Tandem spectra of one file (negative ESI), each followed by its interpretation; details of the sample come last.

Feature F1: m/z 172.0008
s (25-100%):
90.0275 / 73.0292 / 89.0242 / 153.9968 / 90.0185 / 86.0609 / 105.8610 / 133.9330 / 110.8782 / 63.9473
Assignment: Reads as inorganic or metal-containing ion. This scan alone may not settle the call. Confidence 0.78. Observed at 362 s. CE 25.

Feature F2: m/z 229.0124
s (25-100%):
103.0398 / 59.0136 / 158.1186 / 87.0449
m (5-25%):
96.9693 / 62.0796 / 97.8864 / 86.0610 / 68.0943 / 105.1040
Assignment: Likely formula C5H11O8P ([M-H]-, ion C5H10O8P-). This scan alone may not settle the call. Confidence 0.82. Observed at 362 s. CE 30.
Ranked candidates for C5H11O8P [M-H]-: ribose 1-phosphate, O=P(O)(O)OC1OC(CO)C(O)C1O 0.26; beta-Arabinose 1-phosphate, O=P(O)(O)OC1OCC(O)C(O)C1O 0.07; Ribose 5-phosphate, O=P(O)(O)OCC1OC(O)C(O)C1O 0.07; Ribulose 5-phosphate, O=C(CO)C(O)C(O)COP(=O)(O)O 0.04; none of these 0.56
Assigned peaks: 59.0136 = C2H3O2-; 87.0449 = C4H7O2-; 96.9693 = H2O4P-; 103.0398 = C4H7O3-

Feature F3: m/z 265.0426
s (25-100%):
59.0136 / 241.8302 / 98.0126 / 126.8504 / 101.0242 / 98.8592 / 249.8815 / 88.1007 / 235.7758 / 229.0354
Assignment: Reads as inorganic or metal-containing ion. This scan alone may not settle the call. Confidence 0.78. Observed at 363 s. CE 20.

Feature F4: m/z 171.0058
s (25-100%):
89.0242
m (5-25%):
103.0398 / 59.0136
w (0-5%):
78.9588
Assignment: Formula: undetermined. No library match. Observed at 363 s. CE 25.

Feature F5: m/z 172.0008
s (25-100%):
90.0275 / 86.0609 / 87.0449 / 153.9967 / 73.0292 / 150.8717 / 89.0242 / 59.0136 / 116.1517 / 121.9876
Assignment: Reads as inorganic or metal-containing ion. This scan alone may not settle the call. Confidence 0.78. Observed at 364 s. CE 25.

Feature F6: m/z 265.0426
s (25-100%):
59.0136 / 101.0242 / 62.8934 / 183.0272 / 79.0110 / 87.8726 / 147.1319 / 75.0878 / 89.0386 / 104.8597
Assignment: Reads as inorganic or metal-containing ion. This scan alone may not settle the call. Confidence 0.78. Observed at 365 s. CE 20.

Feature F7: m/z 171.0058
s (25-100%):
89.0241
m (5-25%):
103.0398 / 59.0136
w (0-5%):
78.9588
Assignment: Formula: undetermined. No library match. Observed at 365 s. CE 25.

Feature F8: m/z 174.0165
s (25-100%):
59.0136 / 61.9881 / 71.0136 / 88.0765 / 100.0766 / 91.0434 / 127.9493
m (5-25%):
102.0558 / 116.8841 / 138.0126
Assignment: Formula candidates: C4H4N3O5- (score 0.10, explains 23%). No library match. Observed at 366 s. CE 25.

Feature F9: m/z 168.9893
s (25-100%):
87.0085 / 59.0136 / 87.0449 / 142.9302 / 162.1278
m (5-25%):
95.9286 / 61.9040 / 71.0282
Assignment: Formula: undetermined. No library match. Observed at 366 s. CE 25.

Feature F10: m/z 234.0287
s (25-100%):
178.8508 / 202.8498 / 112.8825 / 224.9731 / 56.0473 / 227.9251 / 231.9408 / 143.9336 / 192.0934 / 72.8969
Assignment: Reads as inorganic or metal-containing ion. Confidence 0.65. Observed at 366 s. CE 30.

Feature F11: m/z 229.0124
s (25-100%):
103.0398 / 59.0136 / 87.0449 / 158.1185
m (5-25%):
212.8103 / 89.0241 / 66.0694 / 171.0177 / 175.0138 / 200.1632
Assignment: Ion formula C5H10O8P-; adduct and structure open. This scan alone may not settle the call. Much of the strong signal is not assigned to this ion. Observed at 367 s. CE 30.

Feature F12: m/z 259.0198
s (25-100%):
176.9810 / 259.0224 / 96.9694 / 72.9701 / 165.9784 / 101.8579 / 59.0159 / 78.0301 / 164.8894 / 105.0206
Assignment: Reads as inorganic or metal-containing ion. Confidence 0.65. Observed at 367 s. CE 20.

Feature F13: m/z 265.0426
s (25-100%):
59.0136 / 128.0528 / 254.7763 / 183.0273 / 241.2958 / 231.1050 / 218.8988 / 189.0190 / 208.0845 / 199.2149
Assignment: Reads as inorganic or metal-containing ion. This scan alone may not settle the call. Confidence 0.78. Observed at 367 s. CE 20.

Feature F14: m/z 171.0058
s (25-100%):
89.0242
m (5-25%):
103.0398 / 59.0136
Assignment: Formula: undetermined. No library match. Observed at 367 s. CE 25.

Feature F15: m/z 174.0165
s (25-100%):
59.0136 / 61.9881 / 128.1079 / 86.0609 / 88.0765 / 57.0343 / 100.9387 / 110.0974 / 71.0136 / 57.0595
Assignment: Formula: undetermined. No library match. Observed at 368 s. CE 25.

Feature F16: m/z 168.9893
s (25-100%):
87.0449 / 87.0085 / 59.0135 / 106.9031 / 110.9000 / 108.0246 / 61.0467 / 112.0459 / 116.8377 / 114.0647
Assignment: Formula: undetermined. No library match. Observed at 368 s. CE 25.

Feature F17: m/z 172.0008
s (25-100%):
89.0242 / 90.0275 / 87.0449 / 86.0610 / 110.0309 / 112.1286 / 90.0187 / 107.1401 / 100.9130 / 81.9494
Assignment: Reads as inorganic or metal-containing ion. This scan alone may not settle the call. Confidence 0.78. Observed at 368 s. CE 25.

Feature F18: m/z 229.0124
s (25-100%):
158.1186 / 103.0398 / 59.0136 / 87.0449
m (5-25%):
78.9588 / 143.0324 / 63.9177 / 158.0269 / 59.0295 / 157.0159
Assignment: Ion formula C5H10O8P-; adduct and structure open. This scan alone may not settle the call. Much of the strong signal is not assigned to this ion. Observed at 369 s. CE 30.

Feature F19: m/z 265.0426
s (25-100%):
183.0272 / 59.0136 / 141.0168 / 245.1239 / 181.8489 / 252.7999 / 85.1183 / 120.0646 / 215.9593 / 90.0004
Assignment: Reads as inorganic or metal-containing ion. This scan alone may not settle the call. Confidence 0.78. Observed at 369 s. CE 20.

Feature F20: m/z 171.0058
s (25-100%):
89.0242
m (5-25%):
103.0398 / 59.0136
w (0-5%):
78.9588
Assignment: Formula: undetermined. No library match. Observed at 370 s. CE 25.

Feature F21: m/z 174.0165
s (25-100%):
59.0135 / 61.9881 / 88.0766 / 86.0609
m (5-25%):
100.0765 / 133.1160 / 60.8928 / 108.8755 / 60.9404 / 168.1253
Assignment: Formula: undetermined. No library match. Observed at 370 s. CE 25.

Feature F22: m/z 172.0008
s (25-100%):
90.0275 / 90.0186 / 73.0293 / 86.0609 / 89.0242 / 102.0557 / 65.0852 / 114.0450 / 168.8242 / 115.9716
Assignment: Reads as inorganic or metal-containing ion. This scan alone may not settle the call. Confidence 0.78. Observed at 370 s. CE 25.

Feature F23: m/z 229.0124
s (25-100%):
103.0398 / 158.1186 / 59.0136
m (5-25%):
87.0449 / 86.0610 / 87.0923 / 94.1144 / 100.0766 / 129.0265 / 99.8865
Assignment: Likely formula C5H11O8P ([M-H]-, ion C5H10O8P-). This scan alone may not settle the call. Confidence 0.78. Observed at 371 s. CE 30.
Ranked candidates for C5H11O8P [M-H]-: ribose 1-phosphate, O=P(O)(O)OC1OC(CO)C(O)C1O 0.07; Ribose 5-phosphate, O=P(O)(O)OCC1OC(O)C(O)C1O 0.05; none of these 0.88
Assigned peaks: 59.0136 = C2H3O2-; 87.0449 = C4H7O2-; 103.0398 = C4H7O3-

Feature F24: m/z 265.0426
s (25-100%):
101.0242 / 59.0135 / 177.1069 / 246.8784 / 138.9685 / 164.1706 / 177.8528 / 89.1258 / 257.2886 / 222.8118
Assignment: Reads as inorganic or metal-containing ion. This scan alone may not settle the call. Confidence 0.78. Observed at 371 s. CE 20.

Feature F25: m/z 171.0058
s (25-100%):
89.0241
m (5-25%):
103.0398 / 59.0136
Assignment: Formula: undetermined. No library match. Observed at 372 s. CE 25.

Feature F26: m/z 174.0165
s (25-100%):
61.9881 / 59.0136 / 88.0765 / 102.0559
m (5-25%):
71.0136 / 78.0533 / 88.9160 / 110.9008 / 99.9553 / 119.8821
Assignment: Formula candidates: C4H4N3O5- (score 0.37, explains 30%). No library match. Observed at 372 s. CE 25.

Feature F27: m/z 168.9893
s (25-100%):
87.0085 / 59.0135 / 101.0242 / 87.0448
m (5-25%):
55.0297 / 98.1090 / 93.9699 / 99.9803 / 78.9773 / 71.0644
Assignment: Formula: undetermined. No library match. Observed at 372 s. CE 25.

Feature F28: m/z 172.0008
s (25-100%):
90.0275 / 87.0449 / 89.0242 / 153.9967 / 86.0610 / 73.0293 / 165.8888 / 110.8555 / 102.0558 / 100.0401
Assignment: Reads as inorganic or metal-containing ion. This scan alone may not settle the call. Confidence 0.78. Observed at 372 s. CE 25.

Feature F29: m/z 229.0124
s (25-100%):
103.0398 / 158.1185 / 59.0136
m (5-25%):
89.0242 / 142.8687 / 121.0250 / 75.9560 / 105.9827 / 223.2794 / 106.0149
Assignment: Tentative composition C5H10O8P-. Confidence 0.69. Observed at 373 s. CE 30.
Ranked candidates for C5H11O8P [M-H]-: Ribulose 5-phosphate, O=C(CO)C(O)C(O)COP(=O)(O)O 0.06; O=C(CO)C(O)C(O)C(O)OP(O)O 0.04; none of these 0.90
Assigned peaks: 59.0136 = C2H3O2-; 89.0242 = C3H5O3-; 103.0398 = C4H7O3-

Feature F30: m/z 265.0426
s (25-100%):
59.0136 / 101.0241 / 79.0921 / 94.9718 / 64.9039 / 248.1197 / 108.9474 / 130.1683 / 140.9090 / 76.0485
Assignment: Reads as inorganic or metal-containing ion. This scan alone may not settle the call. Confidence 0.78. Observed at 374 s. CE 20.

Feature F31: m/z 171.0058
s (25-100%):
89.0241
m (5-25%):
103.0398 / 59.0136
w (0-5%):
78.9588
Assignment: Formula: undetermined. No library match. Observed at 374 s. CE 25.

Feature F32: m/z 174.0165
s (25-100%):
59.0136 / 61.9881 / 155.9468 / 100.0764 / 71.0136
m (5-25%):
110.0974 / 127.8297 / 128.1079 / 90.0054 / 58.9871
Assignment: Formula: undetermined. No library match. Observed at 374 s. CE 25.

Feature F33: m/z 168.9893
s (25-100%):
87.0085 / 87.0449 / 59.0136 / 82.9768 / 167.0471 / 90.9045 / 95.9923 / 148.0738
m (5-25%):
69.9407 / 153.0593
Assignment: Formula: undetermined. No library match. Observed at 375 s. CE 25.

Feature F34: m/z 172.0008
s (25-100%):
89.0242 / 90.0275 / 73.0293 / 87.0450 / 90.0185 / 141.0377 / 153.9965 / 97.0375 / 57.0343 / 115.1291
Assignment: Reads as inorganic or metal-containing ion. This scan alone may not settle the call. Confidence 0.78. Observed at 375 s. CE 25.

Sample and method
Mass spectrometer: Thermo Scientific Orbitrap Fusion
Run type: blank
Data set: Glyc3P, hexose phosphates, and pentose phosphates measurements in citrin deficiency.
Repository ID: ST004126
